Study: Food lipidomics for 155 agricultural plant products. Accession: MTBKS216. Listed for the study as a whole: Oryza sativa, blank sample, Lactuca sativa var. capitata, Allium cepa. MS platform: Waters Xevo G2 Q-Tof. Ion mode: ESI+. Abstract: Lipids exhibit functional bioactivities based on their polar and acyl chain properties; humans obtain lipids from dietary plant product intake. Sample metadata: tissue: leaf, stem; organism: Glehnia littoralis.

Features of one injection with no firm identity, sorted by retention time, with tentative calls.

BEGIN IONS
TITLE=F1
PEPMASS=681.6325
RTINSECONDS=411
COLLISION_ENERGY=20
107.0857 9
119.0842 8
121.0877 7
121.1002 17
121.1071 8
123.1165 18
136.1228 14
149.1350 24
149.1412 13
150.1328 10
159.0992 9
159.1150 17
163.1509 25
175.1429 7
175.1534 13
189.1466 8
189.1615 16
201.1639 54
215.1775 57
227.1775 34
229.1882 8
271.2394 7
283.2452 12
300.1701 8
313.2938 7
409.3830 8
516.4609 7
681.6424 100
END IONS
By mass alone: 123.1165 C9H15+, 107.0857 C8H11+.

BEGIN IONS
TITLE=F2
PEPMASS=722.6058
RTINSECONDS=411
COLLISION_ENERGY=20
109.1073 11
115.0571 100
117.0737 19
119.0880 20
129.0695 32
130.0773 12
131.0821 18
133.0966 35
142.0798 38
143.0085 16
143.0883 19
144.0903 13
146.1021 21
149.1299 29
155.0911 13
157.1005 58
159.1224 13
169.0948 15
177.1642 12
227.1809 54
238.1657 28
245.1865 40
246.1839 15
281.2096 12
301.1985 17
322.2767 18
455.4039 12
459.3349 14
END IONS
By mass alone: 157.1005 C12H13+, 133.0966 C5H13N2O2+, 129.0695 C10H9+.

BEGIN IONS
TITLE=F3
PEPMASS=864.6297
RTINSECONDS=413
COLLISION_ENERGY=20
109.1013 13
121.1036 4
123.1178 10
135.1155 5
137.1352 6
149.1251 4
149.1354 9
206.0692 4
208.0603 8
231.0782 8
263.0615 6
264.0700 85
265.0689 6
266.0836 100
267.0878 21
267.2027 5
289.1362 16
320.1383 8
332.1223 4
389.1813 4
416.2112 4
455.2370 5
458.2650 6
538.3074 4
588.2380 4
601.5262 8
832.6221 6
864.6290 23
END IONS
By mass alone: 123.1178 C9H15+, 109.1013 C8H13+.

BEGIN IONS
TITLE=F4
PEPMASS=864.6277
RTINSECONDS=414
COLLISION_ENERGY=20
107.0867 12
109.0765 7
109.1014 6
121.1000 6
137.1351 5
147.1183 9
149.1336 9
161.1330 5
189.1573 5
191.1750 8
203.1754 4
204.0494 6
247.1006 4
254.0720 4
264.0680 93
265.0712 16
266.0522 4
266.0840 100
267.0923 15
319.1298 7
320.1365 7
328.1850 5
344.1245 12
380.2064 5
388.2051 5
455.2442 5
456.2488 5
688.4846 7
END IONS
By mass alone: 161.1330 C12H17+, 109.1014 C8H13+, 109.0765 C6H9N2+.

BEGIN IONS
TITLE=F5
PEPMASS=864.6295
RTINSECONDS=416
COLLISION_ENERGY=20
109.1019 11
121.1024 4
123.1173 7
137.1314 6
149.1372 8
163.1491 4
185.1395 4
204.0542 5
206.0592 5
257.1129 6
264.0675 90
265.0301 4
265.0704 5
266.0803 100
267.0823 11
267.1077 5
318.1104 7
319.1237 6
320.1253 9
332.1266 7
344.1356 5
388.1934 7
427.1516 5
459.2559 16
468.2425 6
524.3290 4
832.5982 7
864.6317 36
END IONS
By mass alone: 123.1173 C9H15+, 109.1019 C8H13+.

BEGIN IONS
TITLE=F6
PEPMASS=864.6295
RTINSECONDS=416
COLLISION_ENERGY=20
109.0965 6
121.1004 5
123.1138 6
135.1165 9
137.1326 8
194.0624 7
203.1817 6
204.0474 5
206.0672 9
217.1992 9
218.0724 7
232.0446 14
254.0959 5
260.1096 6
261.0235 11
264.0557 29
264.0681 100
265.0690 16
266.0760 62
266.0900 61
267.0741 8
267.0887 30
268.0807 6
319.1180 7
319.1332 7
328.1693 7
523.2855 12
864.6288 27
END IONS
By mass alone: 137.1326 C10H17+, 135.1165 C10H15+.

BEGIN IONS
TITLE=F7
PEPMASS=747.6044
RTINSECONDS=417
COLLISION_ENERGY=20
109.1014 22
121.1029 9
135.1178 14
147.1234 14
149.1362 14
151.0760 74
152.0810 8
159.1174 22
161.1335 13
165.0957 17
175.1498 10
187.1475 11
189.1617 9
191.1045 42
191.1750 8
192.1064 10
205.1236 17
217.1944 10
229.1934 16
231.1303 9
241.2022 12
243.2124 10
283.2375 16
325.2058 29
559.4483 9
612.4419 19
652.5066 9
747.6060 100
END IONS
By mass alone: 159.1174 C12H15+, 147.1234 C5H15N4O+, 135.1178 C10H15+, 109.1014 C8H13+.

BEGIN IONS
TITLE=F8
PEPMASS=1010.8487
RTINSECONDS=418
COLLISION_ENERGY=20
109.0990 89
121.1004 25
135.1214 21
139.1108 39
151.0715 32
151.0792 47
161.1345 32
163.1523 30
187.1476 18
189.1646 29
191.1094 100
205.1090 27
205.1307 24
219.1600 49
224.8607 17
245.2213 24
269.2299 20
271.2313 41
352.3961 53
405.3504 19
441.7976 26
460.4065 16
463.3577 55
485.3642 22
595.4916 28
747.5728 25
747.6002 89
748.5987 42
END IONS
Unassigned.

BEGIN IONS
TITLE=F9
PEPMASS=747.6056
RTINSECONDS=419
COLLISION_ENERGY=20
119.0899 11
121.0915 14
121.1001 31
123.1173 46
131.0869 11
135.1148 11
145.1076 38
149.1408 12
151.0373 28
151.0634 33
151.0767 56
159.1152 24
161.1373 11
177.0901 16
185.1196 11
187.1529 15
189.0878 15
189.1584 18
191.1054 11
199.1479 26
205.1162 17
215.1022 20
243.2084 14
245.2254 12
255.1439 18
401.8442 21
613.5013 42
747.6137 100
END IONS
By mass alone: 145.1076 C5H13N4O+, 123.1173 C9H15+.

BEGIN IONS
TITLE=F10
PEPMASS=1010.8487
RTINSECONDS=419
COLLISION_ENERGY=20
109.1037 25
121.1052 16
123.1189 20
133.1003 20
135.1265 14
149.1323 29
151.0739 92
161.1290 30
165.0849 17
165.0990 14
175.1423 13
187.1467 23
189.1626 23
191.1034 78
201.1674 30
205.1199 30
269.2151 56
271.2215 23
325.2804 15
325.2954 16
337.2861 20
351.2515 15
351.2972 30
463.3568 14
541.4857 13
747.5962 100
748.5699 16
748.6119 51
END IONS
By mass alone: 149.1323 C11H17+.

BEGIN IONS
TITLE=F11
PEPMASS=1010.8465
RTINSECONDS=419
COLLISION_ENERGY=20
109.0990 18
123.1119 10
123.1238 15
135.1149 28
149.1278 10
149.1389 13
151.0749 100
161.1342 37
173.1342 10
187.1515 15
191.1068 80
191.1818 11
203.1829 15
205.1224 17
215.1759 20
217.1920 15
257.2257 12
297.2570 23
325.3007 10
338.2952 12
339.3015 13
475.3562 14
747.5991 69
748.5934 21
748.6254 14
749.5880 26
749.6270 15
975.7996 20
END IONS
By mass alone: 149.1389 C5H17N4O+, 149.1278 C6H17N2O2+.

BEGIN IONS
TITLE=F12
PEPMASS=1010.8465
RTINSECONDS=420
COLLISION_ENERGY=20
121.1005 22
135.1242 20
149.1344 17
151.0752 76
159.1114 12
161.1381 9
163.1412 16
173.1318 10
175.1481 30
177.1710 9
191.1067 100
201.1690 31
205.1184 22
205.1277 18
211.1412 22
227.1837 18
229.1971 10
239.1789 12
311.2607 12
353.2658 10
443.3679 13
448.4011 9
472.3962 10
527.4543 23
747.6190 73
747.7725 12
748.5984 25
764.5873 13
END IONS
Unassigned.

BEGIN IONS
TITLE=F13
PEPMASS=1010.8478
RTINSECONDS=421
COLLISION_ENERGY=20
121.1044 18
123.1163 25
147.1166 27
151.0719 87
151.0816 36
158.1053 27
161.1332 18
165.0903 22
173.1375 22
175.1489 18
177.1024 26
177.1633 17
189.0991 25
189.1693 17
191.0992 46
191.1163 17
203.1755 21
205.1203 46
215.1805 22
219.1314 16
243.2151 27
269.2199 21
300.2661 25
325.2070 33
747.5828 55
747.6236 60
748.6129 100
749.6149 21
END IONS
By mass alone: 161.1332 C12H17+, 147.1166 C11H15+, 123.1163 C9H15+.

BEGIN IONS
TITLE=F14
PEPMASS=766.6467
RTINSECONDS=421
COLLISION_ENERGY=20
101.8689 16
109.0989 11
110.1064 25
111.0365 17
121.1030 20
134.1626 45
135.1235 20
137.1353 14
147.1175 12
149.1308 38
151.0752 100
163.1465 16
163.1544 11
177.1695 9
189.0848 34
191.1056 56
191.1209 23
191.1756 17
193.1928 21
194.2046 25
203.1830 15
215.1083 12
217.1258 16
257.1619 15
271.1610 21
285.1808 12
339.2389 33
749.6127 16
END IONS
By mass alone: 163.1544 C6H19N4O+, 147.1175 C11H15+.

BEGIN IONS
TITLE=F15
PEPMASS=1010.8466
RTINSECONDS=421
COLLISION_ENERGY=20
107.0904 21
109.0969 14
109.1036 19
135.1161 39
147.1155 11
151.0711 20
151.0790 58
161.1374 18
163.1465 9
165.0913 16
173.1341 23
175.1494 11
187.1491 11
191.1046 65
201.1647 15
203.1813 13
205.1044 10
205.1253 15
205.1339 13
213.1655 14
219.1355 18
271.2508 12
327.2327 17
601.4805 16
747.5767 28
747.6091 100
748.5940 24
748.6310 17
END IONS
By mass alone: 135.1161 C10H15+.

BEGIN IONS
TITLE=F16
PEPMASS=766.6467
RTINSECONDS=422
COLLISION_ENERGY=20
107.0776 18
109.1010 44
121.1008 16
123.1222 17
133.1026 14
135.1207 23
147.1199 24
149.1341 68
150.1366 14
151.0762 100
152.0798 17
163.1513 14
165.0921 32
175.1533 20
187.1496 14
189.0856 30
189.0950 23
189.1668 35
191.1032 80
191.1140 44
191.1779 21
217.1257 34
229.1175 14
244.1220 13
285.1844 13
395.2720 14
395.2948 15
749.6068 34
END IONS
By mass alone: 151.0762 C9H11O2+, 109.1010 C8H13+.

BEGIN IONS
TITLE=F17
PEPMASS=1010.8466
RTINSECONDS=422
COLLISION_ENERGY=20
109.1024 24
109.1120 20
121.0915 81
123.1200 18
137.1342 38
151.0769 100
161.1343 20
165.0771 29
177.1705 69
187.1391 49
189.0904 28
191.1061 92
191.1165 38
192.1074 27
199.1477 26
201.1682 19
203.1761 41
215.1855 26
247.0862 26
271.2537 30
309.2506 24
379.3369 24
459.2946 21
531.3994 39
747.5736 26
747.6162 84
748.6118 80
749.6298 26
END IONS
No annotation.

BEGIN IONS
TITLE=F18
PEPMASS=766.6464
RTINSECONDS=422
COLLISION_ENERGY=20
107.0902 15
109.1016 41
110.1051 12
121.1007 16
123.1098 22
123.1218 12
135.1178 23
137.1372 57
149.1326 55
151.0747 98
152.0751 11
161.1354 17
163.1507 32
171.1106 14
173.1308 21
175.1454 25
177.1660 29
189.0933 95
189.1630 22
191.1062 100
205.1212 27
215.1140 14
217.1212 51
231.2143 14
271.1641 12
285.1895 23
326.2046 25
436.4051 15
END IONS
By mass alone: 149.1326 C11H17+, 135.1178 C10H15+, 109.1016 C8H13+.

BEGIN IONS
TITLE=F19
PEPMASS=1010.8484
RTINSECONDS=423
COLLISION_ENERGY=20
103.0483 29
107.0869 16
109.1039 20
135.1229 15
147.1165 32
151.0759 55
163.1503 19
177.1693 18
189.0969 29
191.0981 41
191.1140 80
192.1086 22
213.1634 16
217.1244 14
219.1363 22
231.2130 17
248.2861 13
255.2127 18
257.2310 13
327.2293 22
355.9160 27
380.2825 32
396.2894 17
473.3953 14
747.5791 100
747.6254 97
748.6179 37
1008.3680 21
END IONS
By mass alone: 147.1165 C11H15+.
